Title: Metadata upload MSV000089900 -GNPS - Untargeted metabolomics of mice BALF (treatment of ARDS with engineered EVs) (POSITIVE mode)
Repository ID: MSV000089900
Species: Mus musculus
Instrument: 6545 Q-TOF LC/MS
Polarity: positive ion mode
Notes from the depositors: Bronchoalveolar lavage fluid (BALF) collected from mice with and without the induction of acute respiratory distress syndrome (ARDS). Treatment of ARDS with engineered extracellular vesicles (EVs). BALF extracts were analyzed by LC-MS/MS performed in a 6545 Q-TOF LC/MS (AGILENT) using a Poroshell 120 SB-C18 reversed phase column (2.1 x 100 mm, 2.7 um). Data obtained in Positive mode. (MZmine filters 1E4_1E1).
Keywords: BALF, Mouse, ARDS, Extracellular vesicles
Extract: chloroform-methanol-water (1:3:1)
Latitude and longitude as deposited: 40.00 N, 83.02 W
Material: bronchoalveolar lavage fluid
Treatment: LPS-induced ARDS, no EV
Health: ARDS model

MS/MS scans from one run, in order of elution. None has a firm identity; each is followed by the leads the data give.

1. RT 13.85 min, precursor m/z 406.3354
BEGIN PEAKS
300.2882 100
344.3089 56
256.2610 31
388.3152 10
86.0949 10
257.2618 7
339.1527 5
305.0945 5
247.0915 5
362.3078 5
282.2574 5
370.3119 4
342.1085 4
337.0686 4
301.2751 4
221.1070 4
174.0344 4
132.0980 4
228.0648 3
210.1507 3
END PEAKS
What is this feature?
Likely formula C25H43NO3 ([M+H]+, ion C25H44NO3+). This scan alone may not settle the call.
Peaks:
m/z 388.3152 C25H42NO2+ loss of H2O
m/z 370.3119 C25H40NO+ loss of 2 H2O
m/z 362.3078 C23H40NO2+ loss of C2H4O
m/z 300.2882 C18H38NO2+ loss of C7H6O
m/z 256.2610 C16H34NO+ loss of C9H10O2
m/z 86.0949 C5H12N+
Ranked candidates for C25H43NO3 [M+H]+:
2-hydroxyethyl 4-(hexadecylamino)benzoate, CCCCCCCCCCCCCCCCNc1ccc(C(=O)OCCO)cc1: 0.28
something else: 0.72

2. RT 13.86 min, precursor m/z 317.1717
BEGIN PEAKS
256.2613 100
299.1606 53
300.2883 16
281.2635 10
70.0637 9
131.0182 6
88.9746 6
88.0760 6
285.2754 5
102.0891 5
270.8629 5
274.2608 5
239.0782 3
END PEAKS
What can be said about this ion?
Tentative composition C17H26NaO4+. Another ion of the same compound would help confirm this. Some main peaks are unassigned, so the spectrum may be mixed.

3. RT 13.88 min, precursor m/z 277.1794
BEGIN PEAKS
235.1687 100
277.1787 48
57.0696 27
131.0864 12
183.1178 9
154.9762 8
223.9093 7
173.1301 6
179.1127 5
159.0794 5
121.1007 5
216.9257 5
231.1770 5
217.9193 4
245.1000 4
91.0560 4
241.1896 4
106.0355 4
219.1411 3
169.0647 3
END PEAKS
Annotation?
Tentative composition C17H25O3+.
Peaks:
m/z 277.1787 precursor
m/z 235.1687 C15H23O2+ loss of C2H2O
m/z 183.1178 C14H15+ loss of C3H10O3
m/z 173.1301 C13H17+ loss of C4H8O3
m/z 159.0794 C11H11O+ loss of C6H14O2
m/z 131.0864 C10H11+ loss of C7H14O3
m/z 121.1007 C9H13+ loss of C8H12O3
m/z 57.0696 C4H9+

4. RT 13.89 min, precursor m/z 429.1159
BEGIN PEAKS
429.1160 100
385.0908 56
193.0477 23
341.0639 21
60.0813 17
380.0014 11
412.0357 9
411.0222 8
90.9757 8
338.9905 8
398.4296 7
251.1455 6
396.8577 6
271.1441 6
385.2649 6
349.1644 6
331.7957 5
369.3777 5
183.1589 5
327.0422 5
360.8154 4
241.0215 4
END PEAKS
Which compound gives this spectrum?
Likely formula C22H20O9 ([M+H]+, ion C22H21O9+). This scan alone may not settle the call.
Peaks:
m/z 429.1160 precursor
m/z 385.0908 C20H17O8+ loss of C2H4O
m/z 341.0639 C18H13O7+ loss of C4H8O2
m/z 193.0477 C10H9O4+
Ranked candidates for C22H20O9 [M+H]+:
O=C1OCCOCCOC(=O)c2ccc(cc2)C(=O)OCCOC(=O)c2ccc1cc2: 0.26
O=C1OCCOCCOC(=O)c2cccc(c2)C(=O)OCCOC(=O)c2cccc1c2: 0.12
something else: 0.62

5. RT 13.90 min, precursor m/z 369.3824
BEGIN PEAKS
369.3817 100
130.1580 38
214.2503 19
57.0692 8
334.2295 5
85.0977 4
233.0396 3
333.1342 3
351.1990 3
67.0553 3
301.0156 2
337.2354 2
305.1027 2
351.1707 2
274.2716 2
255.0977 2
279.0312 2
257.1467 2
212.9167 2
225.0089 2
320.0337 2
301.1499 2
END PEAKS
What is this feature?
Tentative composition C23H49N2O+. This scan alone may not settle the call.
Peaks:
m/z 369.3817 precursor
m/z 214.2503 C14H32N+ loss of C9H17NO
m/z 130.1580 C8H20N+
m/z 67.0553 C5H7+
m/z 57.0692 C4H9+

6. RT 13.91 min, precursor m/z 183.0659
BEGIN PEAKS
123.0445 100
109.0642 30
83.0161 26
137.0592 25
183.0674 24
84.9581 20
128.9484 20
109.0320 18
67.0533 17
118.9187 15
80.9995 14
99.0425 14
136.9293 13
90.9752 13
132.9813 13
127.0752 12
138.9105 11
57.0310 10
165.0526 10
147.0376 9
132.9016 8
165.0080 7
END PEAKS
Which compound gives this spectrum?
Likely formula C9H10O4 ([M+H]+, ion C9H11O4+).
Peaks:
m/z 165.0526 C9H9O3+ loss of H2O
m/z 137.0592 C8H9O2+ loss of CH2O2
m/z 127.0752 C7H11O2+ loss of C2O2
m/z 123.0445 C7H7O2+ loss of C2H4O2
m/z 109.0642 C7H9O+ loss of C2H2O3
m/z 99.0425 C5H7O2+ loss of C4H4O2
m/z 67.0533 C5H7+ loss of C4H4O4
Ranked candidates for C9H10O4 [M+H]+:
Dihydrocaffeic acid, O=C(O)CCc1ccc(O)c(O)c1: 0.13
2-(dimethoxymethyl)cyclohexa-2,5-diene-1,4-dione, COC(OC)C1=CC(=O)C=CC1=O: 0.06
3,5-Dihydroxyphenylpropionoic acid, O=C(O)CCc1cc(O)cc(O)c1: 0.04
something else: 0.77

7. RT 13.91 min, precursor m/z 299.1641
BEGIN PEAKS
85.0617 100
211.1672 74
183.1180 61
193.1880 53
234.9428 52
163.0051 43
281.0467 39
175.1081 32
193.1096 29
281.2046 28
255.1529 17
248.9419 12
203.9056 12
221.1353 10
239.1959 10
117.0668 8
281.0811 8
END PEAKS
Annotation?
Tentative composition C17H24NaO3+. Another ion of the same compound would help confirm this.

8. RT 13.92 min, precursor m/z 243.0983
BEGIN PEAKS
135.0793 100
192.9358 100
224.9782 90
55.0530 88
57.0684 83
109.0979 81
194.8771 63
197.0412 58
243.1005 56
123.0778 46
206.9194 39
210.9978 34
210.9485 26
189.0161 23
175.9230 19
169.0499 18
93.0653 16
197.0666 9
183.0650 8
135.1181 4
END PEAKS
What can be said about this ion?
Tentative composition C13H16NaO3+. Another ion of the same compound would help confirm this.

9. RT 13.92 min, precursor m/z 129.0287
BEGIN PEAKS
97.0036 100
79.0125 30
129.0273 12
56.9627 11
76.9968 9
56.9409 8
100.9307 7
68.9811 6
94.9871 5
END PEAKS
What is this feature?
Reads as inorganic or metal-containing ion. This scan alone may not settle the call.

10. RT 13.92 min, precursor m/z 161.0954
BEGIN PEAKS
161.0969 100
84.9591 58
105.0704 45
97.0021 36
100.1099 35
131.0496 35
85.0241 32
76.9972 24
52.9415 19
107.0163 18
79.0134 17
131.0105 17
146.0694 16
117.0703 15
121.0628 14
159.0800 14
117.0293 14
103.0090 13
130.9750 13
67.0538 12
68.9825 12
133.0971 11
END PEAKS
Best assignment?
Tentative composition C11H13O+. This scan alone may not settle the call. Some main peaks are unassigned, so the spectrum may be mixed.

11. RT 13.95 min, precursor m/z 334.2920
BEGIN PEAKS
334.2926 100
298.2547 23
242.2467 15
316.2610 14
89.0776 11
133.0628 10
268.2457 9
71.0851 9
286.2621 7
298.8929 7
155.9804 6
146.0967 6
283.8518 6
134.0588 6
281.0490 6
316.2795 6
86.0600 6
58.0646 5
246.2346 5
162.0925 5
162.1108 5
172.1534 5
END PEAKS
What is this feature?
Tentative composition C18H40NO4+. This scan alone may not settle the call.

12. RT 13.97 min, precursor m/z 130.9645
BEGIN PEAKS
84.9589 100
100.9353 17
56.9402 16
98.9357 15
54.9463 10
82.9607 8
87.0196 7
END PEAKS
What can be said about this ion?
Reads as inorganic or metal-containing ion.

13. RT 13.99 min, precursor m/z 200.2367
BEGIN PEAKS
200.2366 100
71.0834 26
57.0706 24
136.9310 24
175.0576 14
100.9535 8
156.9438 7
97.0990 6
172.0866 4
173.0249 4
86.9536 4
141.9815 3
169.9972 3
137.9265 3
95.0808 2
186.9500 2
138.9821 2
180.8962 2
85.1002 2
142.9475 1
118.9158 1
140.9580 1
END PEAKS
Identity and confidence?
Tentative composition C13H30N+.

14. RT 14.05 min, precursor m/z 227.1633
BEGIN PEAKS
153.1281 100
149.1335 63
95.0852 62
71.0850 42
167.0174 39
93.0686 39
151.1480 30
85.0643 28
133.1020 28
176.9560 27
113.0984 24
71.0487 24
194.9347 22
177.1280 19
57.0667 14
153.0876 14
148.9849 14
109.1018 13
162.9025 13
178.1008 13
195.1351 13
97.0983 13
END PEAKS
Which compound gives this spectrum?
Tentative composition C13H23O3+.
Peaks:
m/z 195.1351 C12H19O2+ loss of CH4O
m/z 177.1280 C12H17O+ loss of CH6O2
m/z 153.1281 C10H17O+ loss of C3H6O2
m/z 151.1480 C11H19+ loss of C2H4O3
m/z 149.1335 C11H17+ loss of C2H6O3
m/z 133.1020 C10H13+ loss of C3H10O3
m/z 109.1018 C8H13+ loss of C5H10O3
m/z 95.0852 C7H11+ loss of C6H12O3
m/z 93.0686 C7H9+ loss of C6H14O3
m/z 85.0643 C5H9O+ loss of C8H14O2
m/z 71.0850 C5H11+ loss of C8H12O3
m/z 71.0487 C4H7O+ loss of C9H16O2
Ranked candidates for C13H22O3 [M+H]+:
Methyl dihydrojasmonate, CCCCCC1C(=O)CCC1CC(=O)OC: 0.36
methyl 2-[2-(3-methylbutyl)-3-oxocyclopentyl]acetate, COC(=O)CC1CCC(=O)C1CCC(C)C: 0.07
something else: 0.57

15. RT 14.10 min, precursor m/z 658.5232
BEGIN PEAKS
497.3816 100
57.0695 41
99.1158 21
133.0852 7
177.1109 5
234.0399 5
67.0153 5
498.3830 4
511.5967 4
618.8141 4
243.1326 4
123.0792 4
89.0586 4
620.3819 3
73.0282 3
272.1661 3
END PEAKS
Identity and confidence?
[M+NH4]+ of C37H68O8; best candidate, uncertain: CCCCC(CC)C(=O)OCC(COC(=O)C(CC)CCCC)(COC(=O)C(CC)CCCC)COC(=O)C(CC)CCCC.
Peaks:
m/z 497.3816 C29H53O6+ loss of C8H19NO2
m/z 99.1158 C7H15+
m/z 57.0695 C4H9+
Ranked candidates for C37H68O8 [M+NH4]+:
CCCCC(CC)C(=O)OCC(COC(=O)C(CC)CCCC)(COC(=O)C(CC)CCCC)COC(=O)C(CC)CCCC: 0.50
something else: 0.50

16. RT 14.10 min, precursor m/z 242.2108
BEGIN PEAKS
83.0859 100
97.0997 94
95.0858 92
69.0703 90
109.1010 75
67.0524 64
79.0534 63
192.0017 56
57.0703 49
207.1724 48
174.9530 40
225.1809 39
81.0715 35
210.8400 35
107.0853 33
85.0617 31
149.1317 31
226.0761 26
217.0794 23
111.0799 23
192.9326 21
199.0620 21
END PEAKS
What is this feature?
Tentative composition C14H28NO2+.
Peaks:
m/z 207.1724 C14H23O+ loss of H2O + NH3
m/z 149.1317 C11H17+ loss of C3H11NO2
m/z 111.0799 C7H11O+ loss of C7H17NO
m/z 109.1010 C8H13+ loss of C6H15NO2
m/z 107.0853 C8H11+ loss of C6H17NO2
m/z 97.0997 C7H13+ loss of C7H15NO2
m/z 95.0858 C7H11+ loss of C7H17NO2
m/z 83.0859 C6H11+ loss of C8H17NO2
m/z 81.0715 C6H9+ loss of C8H19NO2
m/z 79.0534 C6H7+ loss of C8H21NO2
m/z 69.0703 C5H9+ loss of C9H19NO2
m/z 67.0524 C5H7+ loss of C9H21NO2
m/z 57.0703 C4H9+ loss of C10H19NO2

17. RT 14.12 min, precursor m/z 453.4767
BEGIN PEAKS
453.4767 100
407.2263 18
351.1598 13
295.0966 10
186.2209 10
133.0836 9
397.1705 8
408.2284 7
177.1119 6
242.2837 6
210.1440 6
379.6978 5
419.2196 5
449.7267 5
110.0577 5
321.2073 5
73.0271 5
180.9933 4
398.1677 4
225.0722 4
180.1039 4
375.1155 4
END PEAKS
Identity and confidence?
Unknown.

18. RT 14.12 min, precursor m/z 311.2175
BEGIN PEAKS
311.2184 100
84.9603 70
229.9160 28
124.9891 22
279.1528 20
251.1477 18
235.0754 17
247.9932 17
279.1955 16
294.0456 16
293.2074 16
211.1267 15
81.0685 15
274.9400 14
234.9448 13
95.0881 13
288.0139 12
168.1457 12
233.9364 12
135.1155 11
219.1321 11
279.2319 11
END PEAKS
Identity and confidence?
Neutral losses: H2O to 293.2074.

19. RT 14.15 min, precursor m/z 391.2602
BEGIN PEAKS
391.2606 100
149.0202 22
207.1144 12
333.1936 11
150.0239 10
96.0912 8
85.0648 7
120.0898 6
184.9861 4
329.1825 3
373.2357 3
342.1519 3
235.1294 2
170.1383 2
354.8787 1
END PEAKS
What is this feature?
Ion formula C25H36NaO2+; adduct and structure open. Another ion of the same compound would help confirm this.

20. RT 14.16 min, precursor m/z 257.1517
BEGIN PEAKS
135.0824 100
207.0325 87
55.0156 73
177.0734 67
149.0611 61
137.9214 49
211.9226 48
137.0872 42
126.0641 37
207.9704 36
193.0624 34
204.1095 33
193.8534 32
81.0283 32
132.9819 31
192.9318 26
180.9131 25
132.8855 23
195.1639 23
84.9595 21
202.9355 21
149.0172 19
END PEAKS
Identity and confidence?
Tentative composition C17H21O2+. This scan alone may not settle the call. Some main peaks are unassigned, so the spectrum may be mixed.

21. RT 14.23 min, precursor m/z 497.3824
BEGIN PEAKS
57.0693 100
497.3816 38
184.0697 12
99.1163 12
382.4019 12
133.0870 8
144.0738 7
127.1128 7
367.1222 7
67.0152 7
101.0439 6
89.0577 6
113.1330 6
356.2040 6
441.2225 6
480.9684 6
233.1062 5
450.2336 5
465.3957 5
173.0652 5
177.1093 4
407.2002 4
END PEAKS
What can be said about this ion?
Not annotated.

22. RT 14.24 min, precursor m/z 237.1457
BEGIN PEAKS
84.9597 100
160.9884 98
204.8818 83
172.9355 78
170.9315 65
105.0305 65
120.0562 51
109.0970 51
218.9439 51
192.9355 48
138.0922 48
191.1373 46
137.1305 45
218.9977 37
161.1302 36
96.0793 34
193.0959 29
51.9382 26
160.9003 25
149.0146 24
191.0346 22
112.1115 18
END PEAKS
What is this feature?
Neutral losses: CH2O2 to 191.1373.
